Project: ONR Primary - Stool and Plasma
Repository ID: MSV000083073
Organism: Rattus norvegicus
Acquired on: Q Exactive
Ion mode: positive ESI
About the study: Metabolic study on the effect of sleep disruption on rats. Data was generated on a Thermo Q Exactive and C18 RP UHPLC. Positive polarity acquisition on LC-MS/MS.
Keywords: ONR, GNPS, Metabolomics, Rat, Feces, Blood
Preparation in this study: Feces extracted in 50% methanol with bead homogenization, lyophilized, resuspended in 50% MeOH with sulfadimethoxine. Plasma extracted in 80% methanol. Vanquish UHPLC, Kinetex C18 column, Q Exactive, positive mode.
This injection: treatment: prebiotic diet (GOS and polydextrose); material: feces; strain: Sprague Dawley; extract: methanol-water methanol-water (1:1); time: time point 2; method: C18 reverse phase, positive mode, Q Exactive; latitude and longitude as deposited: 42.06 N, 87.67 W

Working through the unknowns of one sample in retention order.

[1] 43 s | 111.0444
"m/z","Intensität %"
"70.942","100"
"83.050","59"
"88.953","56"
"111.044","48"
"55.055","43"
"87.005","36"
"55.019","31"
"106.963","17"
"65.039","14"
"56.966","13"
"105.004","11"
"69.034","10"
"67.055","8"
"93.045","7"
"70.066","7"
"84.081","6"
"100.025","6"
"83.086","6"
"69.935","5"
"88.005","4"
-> Precursor loses CO to 83.050, CH2O2 to 65.039. Assigned ions: 83.050 C5H7O+, 55.055 C4H7+, 55.019 C3H3O+. Ion formula C6H7O2+; adduct and structure open.

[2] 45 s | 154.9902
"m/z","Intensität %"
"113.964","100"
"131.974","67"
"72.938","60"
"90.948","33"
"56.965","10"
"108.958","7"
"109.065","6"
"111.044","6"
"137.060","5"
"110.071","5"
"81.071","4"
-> Reads as inorganic or metal-containing ion.

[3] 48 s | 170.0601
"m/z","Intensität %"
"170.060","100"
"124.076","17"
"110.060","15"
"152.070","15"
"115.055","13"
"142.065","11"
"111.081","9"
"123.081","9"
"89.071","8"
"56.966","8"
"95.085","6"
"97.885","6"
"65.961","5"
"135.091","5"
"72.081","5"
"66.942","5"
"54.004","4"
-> Precursor loses CO to 142.065. Ion formula C11H8NO+; adduct and structure open. This scan alone may not settle the call.

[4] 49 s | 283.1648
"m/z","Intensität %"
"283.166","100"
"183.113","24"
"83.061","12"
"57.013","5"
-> Tentative composition C14H23N2O4+. Another ion of the same compound would help confirm this.

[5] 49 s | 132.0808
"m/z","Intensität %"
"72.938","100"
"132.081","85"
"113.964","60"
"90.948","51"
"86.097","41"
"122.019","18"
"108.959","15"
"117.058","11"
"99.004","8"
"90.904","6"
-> Tentative composition C9H10N+. Much of the strong signal is not assigned to this ion.

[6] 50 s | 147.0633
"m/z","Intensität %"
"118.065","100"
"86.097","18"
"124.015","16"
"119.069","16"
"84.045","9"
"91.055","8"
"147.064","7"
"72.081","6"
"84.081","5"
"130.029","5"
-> No annotation.

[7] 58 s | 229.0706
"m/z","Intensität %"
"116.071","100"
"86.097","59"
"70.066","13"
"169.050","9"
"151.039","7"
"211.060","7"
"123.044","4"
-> Low-mass fragments fit 169.050 C8H9O4+, 70.066 C4H8N+.

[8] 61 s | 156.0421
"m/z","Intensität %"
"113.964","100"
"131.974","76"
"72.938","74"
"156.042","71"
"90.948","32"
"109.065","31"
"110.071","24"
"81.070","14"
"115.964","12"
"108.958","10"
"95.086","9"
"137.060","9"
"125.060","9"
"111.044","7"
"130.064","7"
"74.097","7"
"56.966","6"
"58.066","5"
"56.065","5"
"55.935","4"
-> Low-mass fragments fit 111.044 C6H7O2+.

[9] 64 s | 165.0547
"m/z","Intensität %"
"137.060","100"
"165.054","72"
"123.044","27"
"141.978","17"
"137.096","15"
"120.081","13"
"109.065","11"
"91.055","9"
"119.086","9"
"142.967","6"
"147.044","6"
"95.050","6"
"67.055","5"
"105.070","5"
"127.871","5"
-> Precursor loses CO to 137.060, C2H2O to 123.044. Formula candidates: C9H9O3+, score 0.91. Under C9H9O3+: fragment formulas: 147.044 C9H7O2+, 137.060 C8H9O2+, 123.044 C7H7O2+, 109.065 C7H9O+, 95.050 C6H7O+, 91.055 C7H7+.

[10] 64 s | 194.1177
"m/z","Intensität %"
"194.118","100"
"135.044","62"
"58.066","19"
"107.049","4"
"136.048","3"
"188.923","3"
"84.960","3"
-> Precursor loses C3H9N to 135.044. Assigned ions: 135.044 C8H7O2+, 107.049 C7H7O+, 58.066 C3H8N+. Tentatively (4-carboxyphenyl)methyl-trimethylazanium, C[N+](C)(C)Cc1ccc(C(=O)O)cc1 (C11H16NO2, [M]+).
Ranked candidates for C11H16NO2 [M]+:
57% (4-carboxyphenyl)methyl-trimethylazanium, C[N+](C)(C)Cc1ccc(C(=O)O)cc1
6% (3-carboxyphenyl)methyl-trimethylazanium, C[N+](C)(C)Cc1cccc(C(=O)O)c1
37% other

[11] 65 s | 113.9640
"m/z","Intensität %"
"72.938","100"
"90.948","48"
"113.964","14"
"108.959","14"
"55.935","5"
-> Probably not a sample metabolite as such: iron adduct ion, FeC2H4NO+.

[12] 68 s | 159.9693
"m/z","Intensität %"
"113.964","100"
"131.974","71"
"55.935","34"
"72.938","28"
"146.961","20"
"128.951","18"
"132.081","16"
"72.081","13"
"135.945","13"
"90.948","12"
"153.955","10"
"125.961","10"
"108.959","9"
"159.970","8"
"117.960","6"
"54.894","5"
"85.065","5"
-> Reads as inorganic or metal-containing ion.

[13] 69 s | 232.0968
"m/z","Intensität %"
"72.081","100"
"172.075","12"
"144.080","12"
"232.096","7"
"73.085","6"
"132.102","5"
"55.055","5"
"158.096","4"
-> Precursor loses C2H4O2 to 172.075. Assigned ions: 172.075 C11H10NO+, 158.096 C11H12N+, 144.080 C10H10N+, 55.055 C4H7+. Ion formula C13H14NO3+; adduct and structure open.

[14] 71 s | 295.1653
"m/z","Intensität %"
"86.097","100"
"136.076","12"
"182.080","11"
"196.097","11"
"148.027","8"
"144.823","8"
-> Fragment formulas: 196.097 C10H14NO3+, 182.080 C9H12NO3+, 136.076 C8H10NO+, 86.097 C5H12N+. [M+H]+ of C15H22N2O4; a weak lead is H-Leu-Tyr-OH, CC(C)CC(N)C(=O)NC(Cc1ccc(O)cc1)C(=O)O or something close to it. Class: Carboxylic acids and derivatives.
Ranked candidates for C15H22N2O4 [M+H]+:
64% H-Leu-Tyr-OH, CC(C)CC(N)C(=O)NC(Cc1ccc(O)cc1)C(=O)O
11% Ile-Tyr, CCC(C)C(N)C(=O)NC(Cc1ccc(O)cc1)C(=O)O
25% other

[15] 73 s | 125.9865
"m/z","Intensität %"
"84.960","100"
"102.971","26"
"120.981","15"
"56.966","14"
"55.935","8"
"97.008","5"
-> Probably not a sample metabolite as such: calcium adduct ion, CaC3H4NO2+.
